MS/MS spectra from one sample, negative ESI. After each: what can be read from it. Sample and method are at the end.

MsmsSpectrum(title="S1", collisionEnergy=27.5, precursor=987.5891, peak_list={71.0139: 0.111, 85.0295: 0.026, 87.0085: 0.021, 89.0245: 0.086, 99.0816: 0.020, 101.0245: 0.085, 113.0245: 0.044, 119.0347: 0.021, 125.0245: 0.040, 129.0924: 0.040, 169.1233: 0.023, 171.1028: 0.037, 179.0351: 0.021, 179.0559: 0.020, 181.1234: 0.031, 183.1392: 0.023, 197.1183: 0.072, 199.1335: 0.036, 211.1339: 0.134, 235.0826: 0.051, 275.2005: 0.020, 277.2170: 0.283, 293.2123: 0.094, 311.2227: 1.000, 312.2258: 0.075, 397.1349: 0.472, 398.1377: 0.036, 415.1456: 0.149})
By mass alone: 101.0245 C4H5O3-, 89.0245 C3H5O3-, 71.0139 C3H3O2-.

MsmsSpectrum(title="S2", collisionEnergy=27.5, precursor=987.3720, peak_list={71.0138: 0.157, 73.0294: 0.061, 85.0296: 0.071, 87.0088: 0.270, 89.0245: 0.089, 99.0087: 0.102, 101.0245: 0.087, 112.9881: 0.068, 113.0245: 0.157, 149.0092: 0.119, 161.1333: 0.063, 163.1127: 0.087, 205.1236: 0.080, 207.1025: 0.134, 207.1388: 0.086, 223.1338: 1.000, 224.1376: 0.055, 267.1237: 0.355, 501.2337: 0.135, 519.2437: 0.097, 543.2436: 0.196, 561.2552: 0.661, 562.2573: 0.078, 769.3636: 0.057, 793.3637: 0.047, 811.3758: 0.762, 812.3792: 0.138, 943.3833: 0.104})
Neutral losses: CO2 to 943.3833. By mass alone: 113.0245 C5H5O3-, 101.0245 C4H5O3-, 99.0087 C4H3O3-, 89.0245 C3H5O3-, 87.0088 C3H3O3-, 85.0296 C4H5O2-, 73.0294 C3H5O2-, 71.0138 C3H3O2-.

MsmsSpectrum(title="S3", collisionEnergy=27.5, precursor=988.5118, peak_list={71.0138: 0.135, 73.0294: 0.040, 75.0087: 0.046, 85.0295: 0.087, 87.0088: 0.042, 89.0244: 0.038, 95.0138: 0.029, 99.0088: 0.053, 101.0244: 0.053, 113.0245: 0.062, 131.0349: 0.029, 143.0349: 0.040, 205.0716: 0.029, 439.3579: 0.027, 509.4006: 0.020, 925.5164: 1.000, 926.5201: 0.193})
By mass alone: 113.0245 C5H5O3-, 101.0244 C4H5O3-, 99.0088 C4H3O3-, 85.0295 C4H5O2-, 71.0138 C3H3O2-.

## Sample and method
Source given for the study: Pterocarpus macrocarpus
Mass spectrometer: Q Exactive
Dataset: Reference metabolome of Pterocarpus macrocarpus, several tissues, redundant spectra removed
